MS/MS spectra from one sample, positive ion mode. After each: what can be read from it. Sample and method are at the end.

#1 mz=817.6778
184.0717   999 [C5H15NO4P+];
185.0799   191 [C9H13O4+];
302.1719   114;
187.1192   101;
462.9142   100;
473.1323   98;
217.0680   96;
229.1248   96;
201.0837   95;
215.1422   90 [C15H19O+];
362.1700   89 [C16H29NO6P+];
120.0746   86;
201.1203   82;
363.1391   81;
184.1077   79;
217.1295   79;
195.0965   78;
317.1428   78
Result: Tentatively the lipid PC O-38:2 (C46H90NO7P, [M+NH4]+). A better scan would help confirm this. Retention 332 s.

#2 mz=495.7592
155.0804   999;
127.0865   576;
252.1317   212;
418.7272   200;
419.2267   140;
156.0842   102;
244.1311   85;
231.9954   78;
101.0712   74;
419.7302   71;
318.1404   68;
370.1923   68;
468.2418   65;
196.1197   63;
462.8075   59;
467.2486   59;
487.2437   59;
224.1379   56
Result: By mass alone: 127.0865 C6H11N2O+, 101.0712 C4H9N2O+. Retention 111 s.

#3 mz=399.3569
296.2931   999 [C19H38NO+];
129.1040   217;
109.0982   133;
135.0918   132 [C8H11N2+];
91.0572   121;
214.2566   112;
123.0379   109;
144.0944   105;
219.0728   102;
228.7667   100;
267.1592   100;
110.0742   99;
298.2982   97;
197.0364   94;
156.0449   93;
307.1159   93;
337.2261   91;
114.0894   90
Result: Ion formula probably C23H47N2O3+. Retention 367 s.
Candidates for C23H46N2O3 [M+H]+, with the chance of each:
  pendecamaine, CCCCCCCCCCCCCCCC(=O)NCCC[N+](C)(C)CC(=O)[O-], p=0.49
  other, p=0.51

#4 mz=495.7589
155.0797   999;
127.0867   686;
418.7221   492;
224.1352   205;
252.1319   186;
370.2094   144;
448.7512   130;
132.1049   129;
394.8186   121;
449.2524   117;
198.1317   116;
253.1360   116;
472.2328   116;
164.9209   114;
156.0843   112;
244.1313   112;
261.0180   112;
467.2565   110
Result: By mass alone: 127.0867 C6H11N2O+. Retention 146 s.

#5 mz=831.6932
184.0722   999 [C5H15NO4P+];
296.1856   162 [C16H26NO4+];
642.2343   150;
831.6888   141 [C47H96N2O7P+ precursor];
159.0766   139 [C6H11N2O3+];
211.7789   137;
328.2337   135;
189.0740   133;
289.2441   133;
680.2570   133;
343.2112   131;
124.0809   127;
380.1572   127;
288.1632   125;
427.2812   120;
133.0824   118;
205.0921   116;
314.1407   116
Result: Tentatively the lipid SM 42:0;O4 (C47H97N2O8P, [M+H-H2O]+). A better scan would help confirm this. Retention 313 s.

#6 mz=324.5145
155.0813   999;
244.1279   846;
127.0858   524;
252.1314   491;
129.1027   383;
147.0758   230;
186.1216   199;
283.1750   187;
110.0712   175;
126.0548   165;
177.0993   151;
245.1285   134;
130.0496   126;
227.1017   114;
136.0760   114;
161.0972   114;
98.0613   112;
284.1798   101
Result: No annotation. Retention 166 s.

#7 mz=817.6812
184.0713   999 [C5H15NO4P+];
302.1045   165;
141.1068   121;
166.0897   119;
786.4258   118;
479.5577   116;
177.1112   111;
215.1361   109;
376.9006   108;
121.0834   104;
440.2270   104;
380.7194   100;
199.1320   98 [C11H19O3+];
809.2332   93;
287.1012   91;
217.1207   88 [C14H17O2+];
213.0798   85;
187.0702   82 [C7H11N2O4+]
Result: Tentatively the lipid PC O-38:2 (C46H90NO7P, [M+NH4]+). A better scan would help confirm this. Retention 315 s.

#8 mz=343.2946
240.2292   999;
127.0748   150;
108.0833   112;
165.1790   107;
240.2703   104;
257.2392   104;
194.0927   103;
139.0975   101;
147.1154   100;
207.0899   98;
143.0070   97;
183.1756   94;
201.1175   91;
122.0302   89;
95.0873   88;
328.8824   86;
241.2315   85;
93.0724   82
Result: Ion formula probably C19H39N2O3+. Some main peaks are unassigned, so the spectrum may be mixed. Retention 281 s.

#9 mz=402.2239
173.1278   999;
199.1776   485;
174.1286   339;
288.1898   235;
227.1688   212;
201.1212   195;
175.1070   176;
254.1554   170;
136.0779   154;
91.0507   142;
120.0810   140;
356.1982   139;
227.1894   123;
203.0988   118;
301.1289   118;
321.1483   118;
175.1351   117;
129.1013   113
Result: By mass alone: 120.0810 C8H10N+. Retention 225 s.

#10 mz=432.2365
119.0859   999 [C9H11+];
135.0806   574 [C9H11O+];
147.0679   246 [C9H9NO+•];
129.0583   225;
107.0872   197;
120.0888   121;
230.0826   104;
371.1836   104 [C22H27O5+ (C2H7NO lost)];
163.1439   101;
394.1595   101;
287.1887   99;
286.1454   97;
147.1174   93 [C11H15+];
331.2116   93;
353.2069   93;
327.2224   91;
379.2971   91;
167.0775   88
Result: Ion formula probably C24H34NO6+. A better scan would help confirm this. Retention 344 s.

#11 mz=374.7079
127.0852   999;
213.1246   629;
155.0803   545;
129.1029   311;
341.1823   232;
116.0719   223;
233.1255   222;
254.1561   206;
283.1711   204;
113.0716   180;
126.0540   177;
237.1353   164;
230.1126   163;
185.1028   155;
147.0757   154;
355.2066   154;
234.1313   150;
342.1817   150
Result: By mass alone: 147.0757 C5H11N2O3+, 113.0716 C5H9N2O+. Retention 159 s.

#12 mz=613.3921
187.1067   999 [C8H15N2O3+];
213.1596   710 [C11H21N2O2+];
185.1629   458;
288.1546   441 [C12H22N3O5+];
326.2415   414 [C17H32N3O3+];
215.1368   400;
314.2051   260 [C15H28N3O4+];
427.2878   238;
129.1015   199 [C6H13N2O+];
214.1636   160;
199.1060   153 [C9H15N2O3+];
187.1408   145;
234.1021   141 [C15H12N3+];
327.2394   141;
310.2052   139 [C11H28N5O5+];
428.2893   119;
269.1839   115 [C14H25N2O3+];
330.2208   108 [C24H28N+]
Result: C29H53N6O8+; most likely C29H52N6O8 as [M+H]+. No structure assigned. Class: Polypeptides. Retention 222 s.

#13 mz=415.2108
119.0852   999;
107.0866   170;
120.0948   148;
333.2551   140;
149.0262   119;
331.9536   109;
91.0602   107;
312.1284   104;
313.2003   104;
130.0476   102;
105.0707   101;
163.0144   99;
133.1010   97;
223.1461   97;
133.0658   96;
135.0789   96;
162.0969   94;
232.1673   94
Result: Composition C24H31O6+; not identified further. A better scan would help confirm this. Retention 307 s.

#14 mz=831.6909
184.0725   999 [C5H15NO4P+];
230.1399   141 [C14H18N2O+•];
546.6935   132;
197.1174   120 [C11H17O3+];
755.0803   117;
437.1898   104;
244.0907   103;
315.1173   103;
446.9930   99;
339.2919   97;
424.1802   97;
644.1448   97;
514.6957   94;
634.0237   94;
431.1235   92;
300.0537   90;
165.0563   89;
331.1899   89
Result: Tentatively the lipid SM 42:0;O4 (C47H97N2O8P, [M+H-H2O]+). Retention 329 s.

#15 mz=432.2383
119.0859   999 [C9H11+];
135.0800   727 [C9H11O+];
133.0625   219;
107.0861   209 [C8H11+];
120.0937   159 [C9H12+•];
129.0994   138;
105.0686   130 [C8H9+];
183.1807   127;
215.0924   127 [C13H13NO2+•];
129.0511   120;
107.1064   117;
173.1388   108;
123.0798   105 [C8H11O+];
112.0496   104;
131.0173   102;
111.0447   101 [C6H7O2+];
321.0214   101;
323.1606   100 [C21H23O3+]
Result: Composition C24H34NO6+; not identified further. A better scan would help confirm this. Retention 352 s.

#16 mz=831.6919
184.0719   999 [C5H15NO4P+];
437.1894   165;
325.2691   149;
704.5954   149 [C40H83NO6P+];
368.1908   146;
147.0430   141 [C9H7O2+];
186.0851   127;
310.1438   127;
129.1028   125 [C6H13N2O+];
569.1556   125;
185.0737   120;
315.1773   120;
260.1550   117;
228.1358   115;
771.2307   115;
203.1013   113 [C8H15N2O4+];
214.1519   113;
258.1485   113 [C16H20NO2+]
Result: Ion formula probably C47H96N2O7P+. A better scan would help confirm this. Retention 345 s.

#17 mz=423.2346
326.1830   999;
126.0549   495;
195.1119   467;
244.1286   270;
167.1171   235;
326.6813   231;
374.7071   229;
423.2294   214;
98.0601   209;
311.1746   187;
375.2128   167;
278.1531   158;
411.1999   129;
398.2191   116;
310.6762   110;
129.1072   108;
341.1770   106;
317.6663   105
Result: By mass alone: 126.0549 C6H8NO2+. Retention 153 s.

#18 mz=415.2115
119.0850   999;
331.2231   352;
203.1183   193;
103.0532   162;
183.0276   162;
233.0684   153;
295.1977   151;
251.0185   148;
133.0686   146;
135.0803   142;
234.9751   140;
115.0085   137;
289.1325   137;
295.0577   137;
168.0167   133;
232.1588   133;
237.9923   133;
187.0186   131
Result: Ion formula probably C24H31O6+. A better scan would help confirm this. Some main peaks are unassigned, so the spectrum may be mixed. Retention 290 s.

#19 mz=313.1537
120.0810   999 [C8H10N+];
121.0833   151;
103.0562   133;
110.0728   80;
149.0584   69 [C9H9O2+];
156.9775   46;
166.0830   43;
97.9947   41
Result: [M+H]+ of C18H20N2O3; a weak lead is Phe-Phe, NC(Cc1ccccc1)C(=O)NC(Cc1ccccc1)C(=O)O or something close to it. Class: Carboxylic acids and derivatives. Retention 225 s.
Candidates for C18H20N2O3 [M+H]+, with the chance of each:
  Phe-Phe, NC(Cc1ccccc1)C(=O)NC(Cc1ccccc1)C(=O)O, p=0.57
  Cc1ccc(NC(=O)NC(Cc2ccccc2)C(=O)O)cc1C, p=0.11
  2-[(4-ethylphenyl)carbamoylamino]-3-phenylpropanoic acid, CCc1ccc(NC(=O)NC(Cc2ccccc2)C(=O)O)cc1, p=0.03
  other, p=0.29

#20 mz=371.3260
268.2622   999 [C17H34NO+];
269.2650   377;
211.2054   135 [C14H27O+];
191.1350   80;
95.0880   76;
232.1285   75;
285.2046   71;
130.0499   70 [C5H8NO3+];
233.1837   67 [C11H25N2O3+];
289.0480   66;
257.9952   64;
141.0714   63;
224.2373   63 [C15H30N+];
242.9646   62;
268.3341   57;
290.0797   57;
355.2573   57;
129.0995   56
Result: Ion formula probably C21H43N2O3+. Retention 328 s.

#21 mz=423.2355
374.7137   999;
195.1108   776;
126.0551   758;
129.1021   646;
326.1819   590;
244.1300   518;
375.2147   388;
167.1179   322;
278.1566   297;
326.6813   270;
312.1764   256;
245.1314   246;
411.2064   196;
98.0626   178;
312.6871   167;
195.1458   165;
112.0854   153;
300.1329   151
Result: By mass alone: 167.1179 C9H15N2O+, 126.0551 C6H8NO2+. Retention 152 s.

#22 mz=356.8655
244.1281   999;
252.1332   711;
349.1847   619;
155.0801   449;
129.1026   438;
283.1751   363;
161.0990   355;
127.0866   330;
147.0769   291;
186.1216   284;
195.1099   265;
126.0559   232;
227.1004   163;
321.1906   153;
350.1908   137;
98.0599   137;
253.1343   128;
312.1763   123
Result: By mass alone: 129.1026 C6H13N2O+, 127.0866 C6H11N2O+. Retention 167 s.

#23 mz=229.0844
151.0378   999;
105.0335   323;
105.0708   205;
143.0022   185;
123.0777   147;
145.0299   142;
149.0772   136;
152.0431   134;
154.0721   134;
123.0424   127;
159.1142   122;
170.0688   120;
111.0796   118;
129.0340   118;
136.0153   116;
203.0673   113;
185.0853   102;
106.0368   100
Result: C14H13O3+; most likely C14H12O3 as [M+H]+. No structure assigned. Retention 323 s.

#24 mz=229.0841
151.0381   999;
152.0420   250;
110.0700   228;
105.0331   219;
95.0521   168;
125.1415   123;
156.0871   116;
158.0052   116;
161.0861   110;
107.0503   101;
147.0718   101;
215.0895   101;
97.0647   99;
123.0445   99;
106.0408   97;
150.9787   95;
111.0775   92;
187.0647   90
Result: C14H13O3+; most likely C14H12O3 as [M+H]+. No structure assigned. Retention 324 s.

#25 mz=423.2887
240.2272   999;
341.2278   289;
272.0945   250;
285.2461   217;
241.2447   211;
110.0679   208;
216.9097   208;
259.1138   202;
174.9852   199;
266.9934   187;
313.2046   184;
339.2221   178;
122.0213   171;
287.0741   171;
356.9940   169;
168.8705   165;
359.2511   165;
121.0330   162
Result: Ion formula probably C20H43N2O5S+. A better scan would help confirm this. Retention 325 s.

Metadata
Organism: Homo sapiens
Mass spectrometer: maXis
Study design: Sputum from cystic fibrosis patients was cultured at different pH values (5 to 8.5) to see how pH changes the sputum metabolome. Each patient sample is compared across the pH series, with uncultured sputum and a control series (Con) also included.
Sample metadata: material: cystic fibrosis sputum; treatment: uncultured sputum; clinical group: cystic fibrosis
Data set: WinCF pH Experiment Dec 2015
